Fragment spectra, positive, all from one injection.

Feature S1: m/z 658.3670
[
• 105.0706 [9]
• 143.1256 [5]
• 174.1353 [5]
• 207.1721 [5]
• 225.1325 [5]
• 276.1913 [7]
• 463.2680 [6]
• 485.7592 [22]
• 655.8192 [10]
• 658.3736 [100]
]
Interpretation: Small ions: 174.1353 C6H16N5O+, 105.0706 C8H9+. No confident formula. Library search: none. Retention time: 310 s.

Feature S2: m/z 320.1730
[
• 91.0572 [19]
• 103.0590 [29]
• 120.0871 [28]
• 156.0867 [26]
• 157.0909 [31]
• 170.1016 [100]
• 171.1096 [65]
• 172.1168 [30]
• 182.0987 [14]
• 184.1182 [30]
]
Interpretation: Tentative composition C14H26NO7+. The call may need more than this one scan. Much of the strong signal is not assigned to this ion. Retention time: 317 s.

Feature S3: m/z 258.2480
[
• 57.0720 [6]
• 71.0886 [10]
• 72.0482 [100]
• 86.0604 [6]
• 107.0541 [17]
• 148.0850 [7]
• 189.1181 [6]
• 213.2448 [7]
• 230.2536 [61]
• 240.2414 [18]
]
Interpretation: Neutral losses: CO to 230.2536. No confident formula. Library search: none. Retention time: 319 s.

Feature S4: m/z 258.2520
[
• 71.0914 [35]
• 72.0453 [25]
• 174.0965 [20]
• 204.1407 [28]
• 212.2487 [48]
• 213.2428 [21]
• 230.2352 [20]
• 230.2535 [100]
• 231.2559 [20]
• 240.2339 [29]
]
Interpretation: No confident formula. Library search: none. Retention time: 320 s.

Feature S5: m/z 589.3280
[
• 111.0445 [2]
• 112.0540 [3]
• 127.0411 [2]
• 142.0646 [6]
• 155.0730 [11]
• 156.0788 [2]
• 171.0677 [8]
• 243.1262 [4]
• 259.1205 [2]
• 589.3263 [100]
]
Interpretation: Small ions: 171.0677 C9H7N4+. No confident formula. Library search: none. Retention time: 357 s.

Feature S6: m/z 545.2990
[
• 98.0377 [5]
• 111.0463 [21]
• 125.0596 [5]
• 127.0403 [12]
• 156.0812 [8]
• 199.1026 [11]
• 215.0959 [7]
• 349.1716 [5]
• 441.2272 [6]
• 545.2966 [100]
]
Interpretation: Small ions: 156.0812 C11H10N+, 127.0403 C6H7O3+. No confident formula. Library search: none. Retention time: 360 s.

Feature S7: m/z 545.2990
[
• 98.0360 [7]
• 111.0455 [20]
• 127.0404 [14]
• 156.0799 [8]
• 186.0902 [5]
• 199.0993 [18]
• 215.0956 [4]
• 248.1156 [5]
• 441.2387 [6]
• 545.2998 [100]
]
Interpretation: Small ions: 127.0404 C6H7O3+, 111.0455 C6H7O2+. No confident formula. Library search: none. Retention time: 361 s.

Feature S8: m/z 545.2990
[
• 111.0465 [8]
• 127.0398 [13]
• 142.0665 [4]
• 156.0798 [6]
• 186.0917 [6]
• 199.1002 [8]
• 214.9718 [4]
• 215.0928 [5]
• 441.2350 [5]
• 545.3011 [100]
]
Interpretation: Small ions: 142.0665 C10H8N+, 127.0398 C6H7O3+. No confident formula. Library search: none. Retention time: 361 s.

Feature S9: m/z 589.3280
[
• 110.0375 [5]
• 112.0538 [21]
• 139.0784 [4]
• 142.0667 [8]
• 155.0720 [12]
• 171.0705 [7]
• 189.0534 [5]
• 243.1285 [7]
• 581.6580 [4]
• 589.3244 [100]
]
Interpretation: Small ions: 155.0720 C8H11O3+, 142.0667 C10H8N+. No confident formula. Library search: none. Retention time: 362 s.

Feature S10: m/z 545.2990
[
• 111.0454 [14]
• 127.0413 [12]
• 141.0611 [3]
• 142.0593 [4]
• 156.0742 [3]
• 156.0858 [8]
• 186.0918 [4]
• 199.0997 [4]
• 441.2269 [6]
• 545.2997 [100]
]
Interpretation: Small ions: 111.0454 C6H7O2+. No confident formula. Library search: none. Retention time: 362 s.

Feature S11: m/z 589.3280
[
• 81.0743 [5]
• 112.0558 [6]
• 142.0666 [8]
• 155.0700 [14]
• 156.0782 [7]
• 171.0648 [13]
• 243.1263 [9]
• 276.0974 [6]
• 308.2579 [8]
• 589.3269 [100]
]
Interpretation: Small ions: 142.0666 C10H8N+. No confident formula. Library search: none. Retention time: 362 s.

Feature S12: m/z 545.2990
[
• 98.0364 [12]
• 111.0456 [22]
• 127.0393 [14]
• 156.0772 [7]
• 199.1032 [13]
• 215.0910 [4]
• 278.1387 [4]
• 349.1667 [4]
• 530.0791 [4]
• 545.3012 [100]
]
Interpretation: Small ions: 156.0772 C6H10N3O2+, 111.0456 C6H7O2+. No confident formula. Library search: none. Retention time: 363 s.

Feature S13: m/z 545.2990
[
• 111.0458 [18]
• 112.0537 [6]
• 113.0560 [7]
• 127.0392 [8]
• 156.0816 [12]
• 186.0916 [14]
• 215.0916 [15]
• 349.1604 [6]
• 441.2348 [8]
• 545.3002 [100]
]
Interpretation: Small ions: 156.0816 C11H10N+. No confident formula. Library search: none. Retention time: 363 s.

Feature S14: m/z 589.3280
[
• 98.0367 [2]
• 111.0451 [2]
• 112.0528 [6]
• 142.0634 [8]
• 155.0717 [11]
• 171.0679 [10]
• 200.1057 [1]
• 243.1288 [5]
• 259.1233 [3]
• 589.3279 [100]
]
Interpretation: Small ions: 155.0717 C8H11O3+, 111.0451 C6H7O2+. No confident formula. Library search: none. Retention time: 365 s.

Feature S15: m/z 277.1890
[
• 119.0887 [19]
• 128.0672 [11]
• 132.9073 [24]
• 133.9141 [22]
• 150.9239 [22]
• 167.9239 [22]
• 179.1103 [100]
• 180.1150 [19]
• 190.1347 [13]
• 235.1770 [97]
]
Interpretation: Neutral losses: C2H2O to 235.1770. No confident formula. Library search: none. Retention time: 366 s.

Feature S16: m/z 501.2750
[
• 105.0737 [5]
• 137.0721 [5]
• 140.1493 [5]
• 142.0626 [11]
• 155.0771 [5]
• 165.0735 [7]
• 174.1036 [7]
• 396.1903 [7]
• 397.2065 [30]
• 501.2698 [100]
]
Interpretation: Small ions: 174.1036 C10H12N3+, 137.0721 C7H9N2O+. No confident formula. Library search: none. Retention time: 367 s.

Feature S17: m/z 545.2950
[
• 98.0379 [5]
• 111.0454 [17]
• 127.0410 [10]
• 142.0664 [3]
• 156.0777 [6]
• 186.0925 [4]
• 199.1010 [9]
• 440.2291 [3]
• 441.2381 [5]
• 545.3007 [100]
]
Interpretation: Small ions: 156.0777 C6H10N3O2+, 142.0664 C10H8N+, 111.0454 C6H7O2+. No confident formula. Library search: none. Retention time: 368 s.

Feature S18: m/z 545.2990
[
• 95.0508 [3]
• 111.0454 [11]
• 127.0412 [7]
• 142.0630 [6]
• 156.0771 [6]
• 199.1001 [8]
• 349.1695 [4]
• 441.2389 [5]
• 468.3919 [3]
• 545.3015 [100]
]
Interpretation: Small ions: 156.0771 C6H10N3O2+, 111.0454 C6H7O2+. No confident formula. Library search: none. Retention time: 369 s.

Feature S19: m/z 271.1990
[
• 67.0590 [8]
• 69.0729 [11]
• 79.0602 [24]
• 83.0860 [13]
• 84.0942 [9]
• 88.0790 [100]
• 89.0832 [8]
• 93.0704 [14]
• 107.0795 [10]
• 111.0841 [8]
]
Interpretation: No confident formula. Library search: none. Retention time: 385 s.

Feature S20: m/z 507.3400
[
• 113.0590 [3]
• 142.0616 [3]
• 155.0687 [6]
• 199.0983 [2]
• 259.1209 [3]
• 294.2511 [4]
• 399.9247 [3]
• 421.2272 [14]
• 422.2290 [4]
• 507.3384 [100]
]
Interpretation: Small ions: 142.0616 C5H8N3O2+. No confident formula. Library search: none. Retention time: 408 s.

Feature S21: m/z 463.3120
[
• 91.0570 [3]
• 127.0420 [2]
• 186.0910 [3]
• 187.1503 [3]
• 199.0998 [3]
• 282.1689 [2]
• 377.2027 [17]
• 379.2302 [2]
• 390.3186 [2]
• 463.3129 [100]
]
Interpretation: No confident formula. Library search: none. Retention time: 411 s.

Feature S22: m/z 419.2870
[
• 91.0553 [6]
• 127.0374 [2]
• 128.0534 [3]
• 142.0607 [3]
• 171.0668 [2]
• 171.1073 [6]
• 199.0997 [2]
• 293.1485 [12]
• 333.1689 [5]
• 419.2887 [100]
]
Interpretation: Small ions: 91.0553 C7H7+. Commonly read as 91.0553 (benzyl or tropylium), though other structures fit. No confident formula. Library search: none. Retention time: 420 s.

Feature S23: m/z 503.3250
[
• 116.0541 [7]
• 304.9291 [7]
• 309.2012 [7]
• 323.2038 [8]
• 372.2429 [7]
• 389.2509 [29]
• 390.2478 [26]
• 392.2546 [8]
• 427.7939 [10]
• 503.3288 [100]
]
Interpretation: No confident formula. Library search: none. Retention time: 462 s.

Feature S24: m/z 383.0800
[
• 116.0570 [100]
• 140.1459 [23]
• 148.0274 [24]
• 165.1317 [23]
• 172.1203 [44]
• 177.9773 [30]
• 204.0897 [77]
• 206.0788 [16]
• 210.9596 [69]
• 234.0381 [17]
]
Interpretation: Small ions: 172.1203 C6H14N5O+. No confident formula. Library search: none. Retention time: 476 s.

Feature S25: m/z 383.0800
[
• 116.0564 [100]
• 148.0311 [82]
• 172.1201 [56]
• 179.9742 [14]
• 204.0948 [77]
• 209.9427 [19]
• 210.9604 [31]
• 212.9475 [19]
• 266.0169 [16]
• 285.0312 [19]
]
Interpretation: Small ions: 172.1201 C6H14N5O+. No confident formula. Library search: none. Retention time: 478 s.

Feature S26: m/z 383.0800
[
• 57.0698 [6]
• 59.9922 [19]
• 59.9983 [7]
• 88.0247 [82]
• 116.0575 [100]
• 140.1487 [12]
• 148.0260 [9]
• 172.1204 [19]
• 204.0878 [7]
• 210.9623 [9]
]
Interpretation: Small ions: 172.1204 C6H14N5O+, 57.0698 C4H9+. No confident formula. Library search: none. Retention time: 480 s.

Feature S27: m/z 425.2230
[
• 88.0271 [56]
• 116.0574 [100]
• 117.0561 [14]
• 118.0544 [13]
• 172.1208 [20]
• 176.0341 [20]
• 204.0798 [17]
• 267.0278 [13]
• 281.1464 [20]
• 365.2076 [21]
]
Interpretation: Small ions: 117.0561 C5H9O3+. No confident formula. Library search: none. Retention time: 481 s.

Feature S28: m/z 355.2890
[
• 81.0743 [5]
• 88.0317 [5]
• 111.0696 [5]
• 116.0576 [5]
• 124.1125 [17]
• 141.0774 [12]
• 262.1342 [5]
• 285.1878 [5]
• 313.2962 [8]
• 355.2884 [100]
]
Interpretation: Small ions: 141.0774 C5H9N4O+, 124.1125 C8H14N+. No confident formula. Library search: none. Retention time: 482 s.

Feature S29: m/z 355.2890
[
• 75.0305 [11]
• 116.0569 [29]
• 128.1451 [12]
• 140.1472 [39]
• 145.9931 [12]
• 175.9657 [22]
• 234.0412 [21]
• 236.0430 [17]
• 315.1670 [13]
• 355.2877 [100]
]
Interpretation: No confident formula. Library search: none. Retention time: 487 s.

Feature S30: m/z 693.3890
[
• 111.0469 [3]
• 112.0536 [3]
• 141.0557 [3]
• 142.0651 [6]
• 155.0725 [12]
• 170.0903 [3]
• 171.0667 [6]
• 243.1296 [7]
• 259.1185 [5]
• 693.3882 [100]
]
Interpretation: Small ions: 141.0557 C7H9O3+. No confident formula. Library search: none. Retention time: 500 s.

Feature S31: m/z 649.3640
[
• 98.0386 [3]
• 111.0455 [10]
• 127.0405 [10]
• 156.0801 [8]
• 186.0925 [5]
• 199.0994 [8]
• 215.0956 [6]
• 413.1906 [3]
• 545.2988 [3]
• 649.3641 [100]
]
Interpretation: Small ions: 127.0405 C6H7O3+, 111.0455 C6H7O2+. No confident formula. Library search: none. Retention time: 500 s.

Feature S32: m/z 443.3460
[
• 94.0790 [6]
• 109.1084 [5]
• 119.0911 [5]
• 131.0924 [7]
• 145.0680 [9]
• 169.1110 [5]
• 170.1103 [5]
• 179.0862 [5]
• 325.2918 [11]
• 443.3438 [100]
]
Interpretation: No confident formula. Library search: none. Retention time: 508 s.

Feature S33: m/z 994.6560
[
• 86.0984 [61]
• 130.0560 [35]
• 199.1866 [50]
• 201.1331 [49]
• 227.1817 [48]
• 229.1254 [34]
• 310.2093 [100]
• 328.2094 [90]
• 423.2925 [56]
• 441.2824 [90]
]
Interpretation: Tentative composition C50H88N7O13+. The call may need more than this one scan. Retention time: 519 s.
Assigned peaks: 423.2925 C28H39O3+; 310.2093 C11H28N5O5+; 227.1817 C17H23+
Ranked candidates for C50H87N7O13 [M+H]+: CC(C)CCCCCCCC1CC(=O)NC(CCC(=O)O)C(=O)NC(CC(C)C)C(=O)NC(CC(C)C)C(=O)NC(C(C)C)C(=O)NC(CC(=O)O)C(=O)NC(CC(C)C)C(=O)NC(C(C)C)C(=O)O1 0.10; none of these 0.90

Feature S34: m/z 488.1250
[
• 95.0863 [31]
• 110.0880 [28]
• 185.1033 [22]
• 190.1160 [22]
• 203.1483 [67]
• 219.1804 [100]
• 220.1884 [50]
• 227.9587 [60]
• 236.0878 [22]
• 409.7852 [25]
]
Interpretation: Small ions: 95.0863 C7H11+. No confident formula. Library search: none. Retention time: 522 s.

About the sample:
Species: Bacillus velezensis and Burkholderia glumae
Acquired on: Xevo G2 Q-Tof
Preparation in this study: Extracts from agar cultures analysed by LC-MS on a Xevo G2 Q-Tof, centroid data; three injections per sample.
Sample metadata: setting: interaction zone; treatment: co-culture with B. glumae
Dataset: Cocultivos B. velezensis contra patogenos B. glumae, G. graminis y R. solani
